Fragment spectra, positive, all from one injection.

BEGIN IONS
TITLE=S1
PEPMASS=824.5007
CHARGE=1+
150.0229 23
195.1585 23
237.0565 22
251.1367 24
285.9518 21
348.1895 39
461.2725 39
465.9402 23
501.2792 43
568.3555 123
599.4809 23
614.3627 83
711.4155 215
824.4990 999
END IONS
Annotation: Tentatively CC(C)CC(N)C(=O)NC(Cc1cnc[nH]1)C(=O)NC(CC(C)C)C(=O)N1CCCC1C(=O)NC(CC(C)C)C(=O)N1CCCC1C(=O)NC(CC(C)C)C(=O)O or a related isomer (C40H67N9O8, [M+Na]+). This ion alone may not settle the call. RT 3.2 min.
Annotated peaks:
824.4990 C40H67N9NaO8+ precursor
195.1585 C8H20N4Na+

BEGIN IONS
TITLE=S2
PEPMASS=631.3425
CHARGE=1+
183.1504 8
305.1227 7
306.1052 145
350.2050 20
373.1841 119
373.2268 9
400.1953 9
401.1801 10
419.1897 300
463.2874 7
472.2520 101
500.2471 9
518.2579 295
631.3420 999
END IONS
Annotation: C29H48N6NaO8+; most likely C29H48N6O8 as [M+Na]+. No structure assigned. RT 3.0 min.
Annotated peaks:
631.3420 C29H48N6NaO8+ precursor
472.2520 C22H35N5NaO5+

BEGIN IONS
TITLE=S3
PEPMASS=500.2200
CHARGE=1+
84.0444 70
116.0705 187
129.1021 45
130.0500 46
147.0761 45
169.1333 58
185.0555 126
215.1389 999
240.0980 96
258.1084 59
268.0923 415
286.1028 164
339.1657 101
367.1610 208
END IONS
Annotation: Small ions: 116.0705 C5H10NO2+, 84.0444 C4H6NO+. No formula scored well. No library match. RT 1.7 min.

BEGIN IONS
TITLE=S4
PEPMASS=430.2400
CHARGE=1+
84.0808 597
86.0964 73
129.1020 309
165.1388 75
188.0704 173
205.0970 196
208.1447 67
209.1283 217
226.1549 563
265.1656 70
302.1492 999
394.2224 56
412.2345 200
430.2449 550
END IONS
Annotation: Small ions: 165.1388 C10H17N2+, 129.1020 C6H13N2O+, 86.0964 C5H12N+, 84.0808 C5H10N+. Possible markers: 84.0808 (lysine or pipecolate immonium). No formula scored well. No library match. RT 1.5 min.

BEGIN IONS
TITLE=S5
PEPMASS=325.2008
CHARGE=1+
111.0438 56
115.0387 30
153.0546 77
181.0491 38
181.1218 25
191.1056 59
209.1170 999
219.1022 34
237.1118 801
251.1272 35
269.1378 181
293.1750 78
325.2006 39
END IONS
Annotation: C18H29O5+; most likely C18H28O5 as [M+H]+. No structure assigned. RT 5.1 min.
Annotated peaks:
325.2006 C18H29O5+ precursor
293.1750 C17H25O4+ (CH4O lost)
269.1378 C14H21O5+ (C4H8 lost)
237.1118 C13H17O4+ (C5H12O lost)
209.1170 C12H17O3+
191.1056 C12H15O2+
153.0546 C8H9O3+
111.0438 C6H7O2+

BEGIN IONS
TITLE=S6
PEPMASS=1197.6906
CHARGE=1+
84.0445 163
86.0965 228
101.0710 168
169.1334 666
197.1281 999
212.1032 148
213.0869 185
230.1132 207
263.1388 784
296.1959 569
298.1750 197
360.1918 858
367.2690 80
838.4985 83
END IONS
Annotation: Small ions: 169.1334 C9H17N2O+, 101.0710 C4H9N2O+, 86.0965 C5H12N+, 84.0445 C4H6NO+. Possible markers: 86.0965 (leucine or isoleucine immonium), 84.0445 (glutamate or glutamine fragment). No formula scored well. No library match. RT 3.1 min.

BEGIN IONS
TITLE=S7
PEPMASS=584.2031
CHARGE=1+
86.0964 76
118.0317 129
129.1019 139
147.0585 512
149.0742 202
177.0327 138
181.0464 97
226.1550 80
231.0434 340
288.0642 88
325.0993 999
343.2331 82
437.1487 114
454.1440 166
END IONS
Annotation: Ion formula probably C21H38N5O10S2+. RT 1.5 min.
Annotated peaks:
343.2331 C16H31N4O4+
226.1550 C11H20N3O2+
181.0464 C5H13N2OS2+
149.0742 C5H13N2OS+
147.0585 C5H11N2OS+
129.1019 C6H13N2O+
118.0317 C4H8NOS+
86.0964 C5H12N+

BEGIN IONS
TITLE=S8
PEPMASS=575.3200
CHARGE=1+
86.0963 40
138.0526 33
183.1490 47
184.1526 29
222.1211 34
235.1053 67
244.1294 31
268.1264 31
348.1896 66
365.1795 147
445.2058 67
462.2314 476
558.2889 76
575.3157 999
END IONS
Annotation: Tentatively CCC(C)C(NC(=O)C(N)CC(N)=O)C(=O)N1CCCC1C(=O)N1CCCC1C(=O)NC(CC(C)C)C(=O)O or a related isomer (C26H44N6O7, [M+Na]+). Likely class: Polypeptides. RT 2.5 min.
Annotated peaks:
575.3157 C26H44N6NaO7+ precursor
558.2889 C26H41N5NaO7+ (NH3 lost)
462.2314 C20H33N5NaO6+
445.2058 C20H30N4NaO6+
268.1264 C10H19N3NaO4+
235.1053 C10H16N2NaO3+
222.1211 C9H17N3NaO2+
184.1526 C6H19N5Na+
183.1490 C10H19N2O+
138.0526 C5H9NNaO2+
86.0963 C5H12N+
Chance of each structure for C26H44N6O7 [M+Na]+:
CCC(C)C(NC(=O)C(N)CC(N)=O)C(=O)N1CCCC1C(=O)N1CCCC1C(=O)NC(CC(C)C)C(=O)O, p=43%
CCC(C)C(NC(=O)C1CCCN1C(=O)C1CCCN1C(=O)C(NC(=O)C(N)CC(N)=O)C(C)CC)C(=O)O (in silico), p=3%
none of these, p=54%

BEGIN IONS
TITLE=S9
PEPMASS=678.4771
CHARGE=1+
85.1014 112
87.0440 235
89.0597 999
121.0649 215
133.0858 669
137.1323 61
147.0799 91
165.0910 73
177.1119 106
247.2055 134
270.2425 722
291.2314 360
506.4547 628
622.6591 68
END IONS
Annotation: Ion formula probably C35H68NO11+. RT 5.3 min.
Annotated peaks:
506.4547 C32H60NO3+
291.2314 C19H31O2+
270.2425 C16H32NO2+
247.2055 C17H27O+
177.1119 C8H17O4+
165.0910 C10H13O2+
147.0799 C10H11O+
137.1323 C10H17+
133.0858 C6H13O3+
121.0649 C8H9O+
89.0597 C4H9O2+
87.0440 C4H7O2+
85.1014 C6H13+

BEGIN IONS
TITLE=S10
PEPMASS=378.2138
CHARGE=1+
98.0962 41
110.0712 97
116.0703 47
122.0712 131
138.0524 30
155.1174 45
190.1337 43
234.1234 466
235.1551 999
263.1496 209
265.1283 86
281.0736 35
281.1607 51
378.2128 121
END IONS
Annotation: Ion formula probably C18H28N5O4+. RT 0.7 min.
Annotated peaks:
378.2128 C18H28N5O4+ precursor
281.1607 C13H21N4O3+ (C5H7NO lost)
265.1283 C12H17N4O3+
263.1496 C13H19N4O2+
235.1551 C12H19N4O+
234.1234 C12H16N3O2+
190.1337 C11H16N3+
155.1174 C8H15N2O+
122.0712 C6H8N3+
116.0703 C5H10NO2+
110.0712 C5H8N3+
98.0962 C6H12N+

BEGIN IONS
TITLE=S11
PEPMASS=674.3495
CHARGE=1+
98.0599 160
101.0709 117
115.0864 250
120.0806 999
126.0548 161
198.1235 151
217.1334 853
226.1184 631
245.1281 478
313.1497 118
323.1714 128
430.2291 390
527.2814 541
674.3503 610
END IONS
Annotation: [M+H]+ of C32H47N7O9; probably CC(C)C(NC(=O)C(CO)NC(=O)C(CCC(N)=O)NC(=O)C1CCCN1C(=O)C1CCCN1C(=O)C(N)Cc1ccccc1)C(=O)O or a near isomer. RT 2.4 min.
Annotated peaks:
674.3503 C32H48N7O9+ precursor
527.2814 C23H39N6O8+
430.2291 C18H32N5O7+
323.1714 C15H23N4O4+
245.1281 C14H17N2O2+
226.1184 C10H16N3O3+
217.1334 C13H17N2O+
198.1235 C9H16N3O2+
126.0548 C6H8NO2+
120.0806 C8H10N+
115.0864 C5H11N2O+
101.0709 C4H9N2O+
98.0599 C5H8NO+
Chance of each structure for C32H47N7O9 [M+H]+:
CC(C)C(NC(=O)C(CO)NC(=O)C(CCC(N)=O)NC(=O)C1CCCN1C(=O)C1CCCN1C(=O)C(N)Cc1ccccc1)C(=O)O, p=75%
none of these, p=25%

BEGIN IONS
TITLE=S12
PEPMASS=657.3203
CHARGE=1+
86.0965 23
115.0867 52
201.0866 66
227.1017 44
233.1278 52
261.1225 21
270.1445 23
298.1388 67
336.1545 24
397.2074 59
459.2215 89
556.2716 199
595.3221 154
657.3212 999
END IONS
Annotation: C30H46N6NaO9+; most likely C30H46N6O9 as [M+Na]+. No structure assigned. A better scan would help confirm this. RT 2.5 min.
Annotated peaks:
657.3212 C30H46N6NaO9+ precursor
595.3221 C29H44N6NaO6+ (CH2O3 lost)
556.2716 C26H39N5NaO7+
336.1545 C16H22N3O5+
298.1388 C13H20N3O5+
270.1445 C12H20N3O4+
261.1225 C14H17N2O3+
233.1278 C13H17N2O2+
115.0867 C5H11N2O+
86.0965 C5H12N+
Chance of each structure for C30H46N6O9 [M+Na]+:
CC(C)CC(NC(=O)C1CCCN1C(=O)C1CCC(=O)N1)C(=O)N1CCCC1C(=O)N1CCCC1C(=O)NC(C(=O)O)C(C)O (in silico), p=10%
CCC(C)C(NC(=O)C1CCCN1C(=O)C1CCC(=O)N1)C(=O)N1CCCC1C(=O)N1CCCC1C(=O)NC(C(=O)O)C(C)O (in silico), p=6%
none of these, p=84%

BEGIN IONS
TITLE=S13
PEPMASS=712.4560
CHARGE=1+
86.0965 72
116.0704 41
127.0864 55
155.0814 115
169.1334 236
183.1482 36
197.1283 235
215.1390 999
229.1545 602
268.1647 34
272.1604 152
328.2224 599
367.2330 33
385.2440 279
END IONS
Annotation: C34H62N7O9+; most likely C34H61N7O9 as [M+H]+. No structure assigned. RT 2.0 min.
Annotated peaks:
229.1545 C11H21N2O3+
215.1390 C10H19N2O3+
197.1283 C10H17N2O2+
169.1334 C9H17N2O+
155.0814 C7H11N2O2+
127.0864 C6H11N2O+
116.0704 C5H10NO2+
86.0965 C5H12N+

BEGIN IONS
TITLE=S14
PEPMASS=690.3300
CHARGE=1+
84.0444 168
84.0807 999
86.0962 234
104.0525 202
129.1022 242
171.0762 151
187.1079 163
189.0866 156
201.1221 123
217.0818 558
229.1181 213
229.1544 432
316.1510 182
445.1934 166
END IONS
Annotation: Ion formula probably C28H48N7O13+. RT 2.1 min.
Annotated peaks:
445.1934 C18H29N4O9+
229.1544 C11H21N2O3+
189.0866 C7H13N2O4+
187.1079 C8H15N2O3+
171.0762 C7H11N2O3+
129.1022 C6H13N2O+
86.0962 C5H12N+
84.0807 C5H10N+
84.0444 C4H6NO+

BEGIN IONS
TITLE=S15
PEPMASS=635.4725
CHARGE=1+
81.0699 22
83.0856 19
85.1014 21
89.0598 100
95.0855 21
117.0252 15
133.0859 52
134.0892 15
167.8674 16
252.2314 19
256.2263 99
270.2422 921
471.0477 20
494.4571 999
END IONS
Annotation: Small ions: 133.0859 C6H13O3+, 89.0598 C4H9O2+. Tentative formulas, best first: C35H63N4O6+ (score 0.17, explains 82%). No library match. RT 5.3 min.

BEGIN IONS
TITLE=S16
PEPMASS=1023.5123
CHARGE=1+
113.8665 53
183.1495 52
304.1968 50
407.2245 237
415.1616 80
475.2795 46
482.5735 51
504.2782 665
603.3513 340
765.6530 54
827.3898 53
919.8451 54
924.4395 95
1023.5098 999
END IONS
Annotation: Tentatively CC(C)CC(NC(=O)C(NC(=O)C1CCCN1C(=O)C(CCC(=O)O)NC(=O)C(CCC(N)=O)NC(=O)C(N)Cc1ccc(O)cc1)C(C)C)C(=O)NCC(=O)N1CCCC1C(=O)NC(C(=O)O)C(C)C or a related isomer (C47H72N10O14, [M+Na]+). This ion alone may not settle the call. RT 2.7 min.
Annotated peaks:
1023.5098 C47H72N10NaO14+ precursor
924.4395 C42H63N9NaO13+ (C5H9NO lost)
183.1495 C10H19N2O+

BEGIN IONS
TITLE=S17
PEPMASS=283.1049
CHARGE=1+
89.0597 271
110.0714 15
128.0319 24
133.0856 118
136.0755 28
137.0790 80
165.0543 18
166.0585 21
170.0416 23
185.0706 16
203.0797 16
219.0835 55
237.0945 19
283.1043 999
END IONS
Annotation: [M+Na]+ of C14H16N2O3; probably cyclo(tyrosyl-prolyl), O=C1NC(Cc2ccc(O)cc2)C(=O)N2CCCC12 or a near isomer. Likely class: Carboxylic acids and derivatives. This ion alone may not settle the call. RT 1.5 min.
Annotated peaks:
283.1043 C14H16N2NaO3+ precursor
203.0797 C9H12N2NaO2+ (C5H4O lost)
185.0706 C11H9N2O+ (C3H7NaO2 lost)
165.0543 C9H9O3+
136.0755 C8H10NO+
128.0319 C3H7NNaO3+

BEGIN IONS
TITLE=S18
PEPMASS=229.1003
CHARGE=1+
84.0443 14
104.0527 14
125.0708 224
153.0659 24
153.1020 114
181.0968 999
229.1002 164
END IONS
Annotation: Tentatively cyclo(methionylpropyl), CSCCC1NC(=O)C2CCCN2C1=O or a related isomer (C10H16N2O2S, [M+H]+). RT 1.7 min.
Annotated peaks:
229.1002 C10H17N2O2S+ precursor
181.0968 C9H13N2O2+ (CH4S lost)
153.1020 C8H13N2O+ (C2H4OS lost)
125.0708 C6H9N2O+
Chance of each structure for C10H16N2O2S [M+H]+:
cyclo(methionylpropyl), CSCCC1NC(=O)C2CCCN2C1=O, p=59%
none of these, p=41%

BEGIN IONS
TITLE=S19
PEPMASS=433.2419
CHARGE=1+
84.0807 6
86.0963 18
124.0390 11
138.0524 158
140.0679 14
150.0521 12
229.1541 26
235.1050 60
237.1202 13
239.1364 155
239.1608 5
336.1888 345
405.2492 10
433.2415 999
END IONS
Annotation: Tentatively CC(C)C(N)C(=O)NC(C(=O)N1CCCC1C(=O)N1CCCC1C(=O)O)C(C)C or a related isomer (C20H34N4O5, [M+Na]+). RT 1.5 min.
Annotated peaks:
433.2415 C20H34N4NaO5+ precursor
336.1888 C15H27N3NaO4+ (C5H7NO lost)
239.1364 C10H20N2NaO3+
235.1050 C10H16N2NaO3+
229.1541 C11H21N2O3+
140.0679 C5H11NNaO2+
138.0524 C5H9NNaO2+
86.0963 C5H12N+
Chance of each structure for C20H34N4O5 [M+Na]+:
CC(C)C(N)C(=O)NC(C(=O)N1CCCC1C(=O)N1CCCC1C(=O)O)C(C)C, p=67%
none of these, p=33%

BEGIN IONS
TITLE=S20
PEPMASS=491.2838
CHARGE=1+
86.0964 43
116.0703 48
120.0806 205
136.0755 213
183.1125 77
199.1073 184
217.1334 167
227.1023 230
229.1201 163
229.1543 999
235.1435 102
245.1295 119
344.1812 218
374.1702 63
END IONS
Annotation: Ion formula probably C25H39N4O6+. RT 2.4 min.
Annotated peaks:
374.1702 C19H24N3O5+
344.1812 C15H26N3O6+
235.1435 C13H19N2O2+
229.1543 C11H21N2O3+
229.1201 C13H15N3O+•
227.1023 C10H15N2O4+
217.1334 C13H17N2O+
199.1073 C9H15N2O3+
183.1125 C9H15N2O2+
136.0755 C8H10NO+
120.0806 C8H10N+
116.0703 C5H10NO2+
86.0964 C5H12N+

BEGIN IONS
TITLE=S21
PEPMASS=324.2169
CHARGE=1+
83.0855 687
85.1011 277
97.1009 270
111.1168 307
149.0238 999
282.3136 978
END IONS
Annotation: C18H30NO4+; most likely C18H26O4 as [M+NH4]+. No structure assigned. Likely class: Benzene and substituted derivatives. RT 5.3 min.
Annotated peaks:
149.0238 C8H5O3+
111.1168 C8H15+
97.1009 C7H13+
85.1011 C6H13+
83.0855 C6H11+

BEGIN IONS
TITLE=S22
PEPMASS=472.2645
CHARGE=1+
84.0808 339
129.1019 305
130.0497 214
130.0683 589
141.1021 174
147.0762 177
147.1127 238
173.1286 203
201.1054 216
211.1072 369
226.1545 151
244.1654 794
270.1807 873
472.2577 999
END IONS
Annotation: Small ions: 147.1127 C6H15N2O2+, 147.0762 C5H11N2O3+, 141.1021 C7H13N2O+, 130.0497 C5H8NO3+, 84.0808 C5H10N+. Possible markers: 84.0808 (lysine or pipecolate immonium). No formula scored well. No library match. RT 0.8 min.

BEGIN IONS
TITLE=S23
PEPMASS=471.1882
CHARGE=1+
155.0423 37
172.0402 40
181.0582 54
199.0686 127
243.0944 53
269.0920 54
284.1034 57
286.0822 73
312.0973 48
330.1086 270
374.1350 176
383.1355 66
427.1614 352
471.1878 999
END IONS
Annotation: [M+Na]+ of C18H32N4O7S; probably CSCCC(NC(=O)C(NC(=O)C(N)C(C)O)C(C)O)C(=O)N1CCCC1C(=O)O or a near isomer. RT 1.6 min.
Annotated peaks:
471.1878 C18H32N4NaO7S+ precursor
427.1614 C16H28N4NaO6S+ (C2H4O lost)
383.1355 C14H24N4NaO5S+ (C4H8O2 lost)
374.1350 C13H25N3NaO6S+ (C5H7NO lost)
330.1086 C11H21N3NaO5S+
312.0973 C11H19N3NaO4S+
286.0822 C9H17N3NaO4S+
199.0686 C6H12N2NaO4+
181.0582 C6H10N2NaO3+
172.0402 C5H11NNaO2S+
155.0423 C4H8N2NaO3+
Chance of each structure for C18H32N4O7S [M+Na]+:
CSCCC(NC(=O)C(NC(=O)C(N)C(C)O)C(C)O)C(=O)N1CCCC1C(=O)O, p=74%
none of these, p=26%

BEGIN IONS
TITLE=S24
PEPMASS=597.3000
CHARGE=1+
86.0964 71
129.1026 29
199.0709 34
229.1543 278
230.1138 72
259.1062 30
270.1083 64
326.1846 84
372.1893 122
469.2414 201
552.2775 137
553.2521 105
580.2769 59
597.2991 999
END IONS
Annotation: Precursor loses CH3NO to 552.2775. Small ions: 129.1026 C6H13N2O+, 86.0964 C5H12N+. Possible markers: 86.0964 (leucine or isoleucine immonium). Tentative formulas, best first: C29H45N2O11+ (score 0.26, explains 95%). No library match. RT 2.4 min.

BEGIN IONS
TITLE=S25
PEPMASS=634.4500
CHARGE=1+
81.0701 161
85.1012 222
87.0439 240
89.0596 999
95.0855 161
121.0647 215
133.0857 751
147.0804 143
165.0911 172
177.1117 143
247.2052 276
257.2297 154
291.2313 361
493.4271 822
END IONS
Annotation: [M+NH4]+ of C33H60O10; best candidate, uncertain: Nonoxynol-9, CCCCCCCCCc1ccc(OCCOCCOCCOCCOCCOCCOCCOCCOCCO)cc1. RT 5.3 min.
Annotated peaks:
493.4271 C31H57O4+
291.2313 C19H31O2+
247.2052 C17H27O+
177.1117 C8H17O4+
165.0911 C10H13O2+
147.0804 C10H11O+
133.0857 C6H13O3+
121.0647 C8H9O+
95.0855 C7H11+
89.0596 C4H9O2+
87.0439 C4H7O2+
85.1012 C6H13+
81.0701 C6H9+
Chance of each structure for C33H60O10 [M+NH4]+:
Nonoxynol-9, CCCCCCCCCc1ccc(OCCOCCOCCOCCOCCOCCOCCOCCOCCO)cc1, p=59%
CCC(C)CCC(CC)c1ccc(OCCOCCOCCOCCOCCOCCOCCOCCOCCO)cc1, p=6%
CCC(C)CC(C)(CC)c1ccc(OCCOCCOCCOCCOCCOCCOCCOCCOCCO)cc1, p=5%
CCCCCCCCCc1ccccc1OCCOCCOCCOCCOCCOCCOCCOCCOCCO, p=3%
none of these, p=27%

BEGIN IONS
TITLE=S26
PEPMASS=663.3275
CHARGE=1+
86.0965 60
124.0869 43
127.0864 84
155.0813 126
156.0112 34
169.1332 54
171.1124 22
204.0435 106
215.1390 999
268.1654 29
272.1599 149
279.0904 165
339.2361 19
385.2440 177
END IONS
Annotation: Small ions: 127.0864 C6H11N2O+, 86.0965 C5H12N+. No formula scored well. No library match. RT 2.0 min.

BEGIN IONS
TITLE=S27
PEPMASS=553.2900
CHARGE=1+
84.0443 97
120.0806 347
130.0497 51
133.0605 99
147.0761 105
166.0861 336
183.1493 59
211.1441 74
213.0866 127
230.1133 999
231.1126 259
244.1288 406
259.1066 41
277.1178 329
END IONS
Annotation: Small ions: 147.0761 C5H11N2O3+, 130.0497 C5H8NO3+, 120.0806 C8H10N+, 84.0443 C4H6NO+. Possible markers: 120.0806 (phenylalanine immonium). No formula scored well. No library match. RT 2.2 min.

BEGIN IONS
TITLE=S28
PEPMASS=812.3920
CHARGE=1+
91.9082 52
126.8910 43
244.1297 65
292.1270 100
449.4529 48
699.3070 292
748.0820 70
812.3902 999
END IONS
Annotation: Tentatively CCC(C)C(NC(=O)C1CCCN1C(=O)CNC(=O)C1CCCN1C(=O)C(Cc1ccccc1)NC(=O)C1CCCN1C(=O)C(N)Cc1ccc(O)cc1)C(=O)O or a related isomer (C41H55N7O9, [M+Na]+). This ion alone may not settle the call. RT 3.1 min.
Annotated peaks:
812.3902 C41H55N7NaO9+ precursor
699.3070 C35H44N6NaO8+

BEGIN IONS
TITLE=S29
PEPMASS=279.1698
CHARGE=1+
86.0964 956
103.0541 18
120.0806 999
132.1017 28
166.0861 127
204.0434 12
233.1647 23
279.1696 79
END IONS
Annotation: Tentatively H-Leu-Phe-OH, CC(C)CC(N)C(=O)NC(Cc1ccccc1)C(=O)O or a related isomer (C15H22N2O3, [M+H]+). RT 2.3 min.
Annotated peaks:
279.1696 C15H23N2O3+ precursor
166.0861 C9H12NO2+
120.0806 C8H10N+
86.0964 C5H12N+
Chance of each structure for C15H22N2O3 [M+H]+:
H-Leu-Phe-OH, CC(C)CC(N)C(=O)NC(Cc1ccccc1)C(=O)O, p=53%
H-Ile-Phe, CCC(C)C(N)C(=O)NC(Cc1ccccc1)C(=O)O, p=6%
none of these, p=41%

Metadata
Species: Bacillus cereus
Mass spectrometer: Q Exactive
Preparation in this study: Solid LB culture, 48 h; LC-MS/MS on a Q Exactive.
Sample: time: 48 h; medium: LB agar; genotype: cesPT mutant; strain: AH187
Dataset: Baccereus
Accession: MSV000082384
